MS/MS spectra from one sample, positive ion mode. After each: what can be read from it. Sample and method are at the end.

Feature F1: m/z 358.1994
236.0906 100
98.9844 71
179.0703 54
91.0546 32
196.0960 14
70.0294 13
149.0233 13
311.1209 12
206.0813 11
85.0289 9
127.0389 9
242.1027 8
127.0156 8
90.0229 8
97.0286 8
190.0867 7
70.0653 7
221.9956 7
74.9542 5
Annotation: Small ions: 127.0389 C6H7O3+, 97.0286 C5H5O2+, 91.0546 C7H7+, 85.0289 C4H5O2+, 70.0653 C4H8N+, 70.0294 C3H4NO+. Commonly read as 91.0546 (benzyl or tropylium), though other structures fit. Observed at 2.8 min.

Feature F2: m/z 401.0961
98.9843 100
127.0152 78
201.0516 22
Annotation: Ion formula probably C10H27O12P2+. Estimated probability 0.81. Observed at 2.8 min.
Possible structures for C5H13O6P [2M+H]+ (probability): 2,3-dihydroxypropyl ethyl hydrogen phosphate, CCOP(=O)(O)OCC(O)CO: 0.30; 1,3-dihydroxypropan-2-yl ethyl hydrogen phosphate, CCOP(=O)(O)OC(CO)CO: 0.19; something else: 0.51
Assigned peaks: 201.0516 = C5H14O6P+; 127.0152 = C2H8O4P+; 98.9843 = H4O4P+

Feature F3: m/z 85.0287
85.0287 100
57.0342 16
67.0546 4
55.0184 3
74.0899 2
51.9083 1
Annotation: Losses from the precursor: CO to 57.0342, CH2O to 55.0184. Small ions: 57.0342 C3H5O+, 55.0184 C3H3O+. Observed at 2.8 min.

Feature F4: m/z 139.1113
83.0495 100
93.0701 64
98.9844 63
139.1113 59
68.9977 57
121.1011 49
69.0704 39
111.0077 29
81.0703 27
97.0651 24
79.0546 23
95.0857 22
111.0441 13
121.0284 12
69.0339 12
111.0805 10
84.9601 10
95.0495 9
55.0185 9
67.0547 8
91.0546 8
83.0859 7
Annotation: C9H15O+; most likely C9H14O as [M+H]+. No structure assigned. Estimated probability 0.76. Observed at 2.8 min.
Possible structures for C9H14O [M+H]+ (probability): Isophorone, CC1=CC(=O)CC(C)(C)C1: 0.04; 7-methylocta-1,6-dien-3-one, C=CC(=O)CCC=C(C)C: 0.04; Trans,cis-2,6-Nonadienal, CCC=CCCC=CC=O: 0.03; something else: 0.89
Assigned peaks: 139.1113 = C9H15O+ precursor; 121.1011 = C9H13+ (loss of H2O); 111.0805 = C7H11O+ (loss of C2H4); 97.0651 = C6H9O+ (loss of C3H6); 95.0857 = C7H11+ (loss of C2H4O); 95.0495 = C6H7O+ (loss of C3H8); 93.0701 = C7H9+ (loss of C2H6O); 91.0546 = C7H7+ (loss of C2H8O); 83.0859 = C6H11+ (loss of C3H4O); 83.0495 = C5H7O+ (loss of C4H8); 81.0703 = C6H9+ (loss of C3H6O); 79.0546 = C6H7+ (loss of C3H8O); 69.0704 = C5H9+ (loss of C4H6O); 69.0339 = C4H5O+ (loss of C5H10); 67.0547 = C5H7+ (loss of C4H8O); 55.0185 = C3H3O+ (loss of C6H12)

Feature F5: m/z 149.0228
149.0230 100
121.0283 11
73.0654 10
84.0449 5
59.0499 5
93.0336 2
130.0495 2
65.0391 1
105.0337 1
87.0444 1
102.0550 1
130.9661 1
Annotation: The ion is C8H5O3+. Observed at 2.9 min.

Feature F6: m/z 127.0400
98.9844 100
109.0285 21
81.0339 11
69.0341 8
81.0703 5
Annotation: The ion is C6H7O3+. Some main peaks are unassigned, so the spectrum may be mixed. Observed at 2.9 min.

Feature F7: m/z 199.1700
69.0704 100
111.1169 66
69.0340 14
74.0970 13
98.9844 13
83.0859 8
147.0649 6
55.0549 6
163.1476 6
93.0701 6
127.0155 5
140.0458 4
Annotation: C12H23O2+; most likely C12H22O2 as [M+H]+. No structure assigned. Estimated probability 0.78. Observed at 2.9 min.
Assigned peaks: 163.1476 = C12H19+ (loss of 2 H2O); 111.1169 = C8H15+ (loss of C4H8O2); 93.0701 = C7H9+ (loss of C5H14O2); 83.0859 = C6H11+ (loss of C6H12O2); 69.0704 = C5H9+ (loss of C7H14O2); 69.0340 = C4H5O+ (loss of C8H18O); 55.0549 = C4H7+ (loss of C8H16O2)

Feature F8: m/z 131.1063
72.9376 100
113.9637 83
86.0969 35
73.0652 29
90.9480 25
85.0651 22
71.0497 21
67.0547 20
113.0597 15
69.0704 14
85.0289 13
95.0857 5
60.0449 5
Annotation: Losses from the precursor: C2H6O to 85.0651. Small ions: 86.0969 C5H12N+, 85.0651 C5H9O+, 73.0652 C4H9O+, 71.0497 C4H7O+, 69.0704 C5H9+. Commonly read as 86.0969 (leucine or isoleucine immonium), though other structures fit. Observed at 2.9 min.

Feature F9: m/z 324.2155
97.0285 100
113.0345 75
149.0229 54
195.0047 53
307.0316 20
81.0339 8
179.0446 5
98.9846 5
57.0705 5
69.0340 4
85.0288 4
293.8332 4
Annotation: Tentatively Dipentyl phthalate, CCCCCOC(=O)c1ccccc1C(=O)OCCCCC or a related isomer (C18H26O4, [M+NH4]+). Class: Benzene and substituted derivatives. Estimated probability 0.64. Observed at 2.9 min.
Possible structures for C18H26O4 [M+NH4]+ (probability): Dipentyl phthalate, CCCCCOC(=O)c1ccccc1C(=O)OCCCCC: 0.37; Monoisodecyl phthalate, CC(C)CCCCCCCOC(=O)c1ccccc1C(=O)O: 0.06; Diisopentyl phthalate, CC(C)CCOC(=O)c1ccccc1C(=O)OCCC(C)C: 0.05; CCC(C)COC(=O)c1ccccc1C(=O)OCC(C)CC: 0.04; something else: 0.48
Assigned peaks: 149.0229 = C8H5O3+ (loss of C10H25NO); 97.0285 = C5H5O2+; 85.0288 = C4H5O2+; 81.0339 = C5H5O+; 69.0340 = C4H5O+; 57.0705 = C4H9+

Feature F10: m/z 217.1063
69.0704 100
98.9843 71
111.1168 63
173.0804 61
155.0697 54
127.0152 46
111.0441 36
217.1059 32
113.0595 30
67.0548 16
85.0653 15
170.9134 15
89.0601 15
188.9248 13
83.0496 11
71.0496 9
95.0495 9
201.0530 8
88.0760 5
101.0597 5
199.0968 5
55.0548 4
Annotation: C10H17O5+; most likely C10H16O5 as [M+H]+. No structure assigned. A better scan would help confirm this. Estimated probability 0.82. Observed at 2.9 min.
Possible structures (probability): Lactone G (AA-DEG), O=C1CCCCC(=O)OCCOCCO1 as [M+H]+: 0.26; bis(2-hydroxyethyl) hexanedioate, O=C(CCCCC(=O)OCCO)OCCO as [M+H-H2O]+: 0.08; 6-[2-(2-hydroxyethoxy)ethoxy]-6-oxohexanoic acid, O=C(O)CCCCC(=O)OCCOCCO as [M+H-H2O]+: 0.03; something else: 0.63
Assigned peaks: 217.1059 = C10H17O5+ precursor; 199.0968 = C10H15O4+ (loss of H2O); 173.0804 = C8H13O4+ (loss of C2H4O); 155.0697 = C8H11O3+ (loss of C2H6O2); 113.0595 = C6H9O2+ (loss of C4H8O3); 111.1168 = C8H15+ (loss of C2H2O5); 111.0441 = C6H7O2+ (loss of C4H10O3); 101.0597 = C5H9O2+ (loss of C5H8O3); 95.0495 = C6H7O+ (loss of C4H10O4); 89.0601 = C4H9O2+ (loss of C6H8O3); 85.0653 = C5H9O+ (loss of C5H8O4); 83.0496 = C5H7O+ (loss of C5H10O4); 71.0496 = C4H7O+ (loss of C6H10O4); 69.0704 = C5H9+ (loss of C5H8O5); 67.0548 = C5H7+ (loss of C5H10O5); 55.0548 = C4H7+ (loss of C6H10O5)

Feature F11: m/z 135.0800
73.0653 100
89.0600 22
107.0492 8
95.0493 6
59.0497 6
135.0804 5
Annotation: The ion is C9H11O+. Observed at 2.9 min.

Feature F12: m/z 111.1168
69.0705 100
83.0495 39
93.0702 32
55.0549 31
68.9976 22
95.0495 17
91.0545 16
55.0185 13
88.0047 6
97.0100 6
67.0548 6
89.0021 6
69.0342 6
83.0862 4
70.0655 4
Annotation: The ion is C8H15+. Observed at 2.9 min.

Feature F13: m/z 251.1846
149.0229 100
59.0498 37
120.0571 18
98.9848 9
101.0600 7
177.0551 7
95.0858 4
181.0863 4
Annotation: Small ions: 59.0498 C3H7O+. Observed at 2.9 min.

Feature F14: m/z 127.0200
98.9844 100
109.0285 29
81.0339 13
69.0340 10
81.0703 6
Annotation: Small ions: 81.0339 C5H5O+, 69.0340 C4H5O+. Observed at 3.0 min.

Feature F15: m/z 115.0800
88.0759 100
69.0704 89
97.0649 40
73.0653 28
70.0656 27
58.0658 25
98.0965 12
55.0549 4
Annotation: Unknown. Observed at 3.0 min.

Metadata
Organisms in the study include: Bacteria, Fungi
Acquired on: Q Exactive Plus
Setting: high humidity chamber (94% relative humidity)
Material: building material coupon swab
Project: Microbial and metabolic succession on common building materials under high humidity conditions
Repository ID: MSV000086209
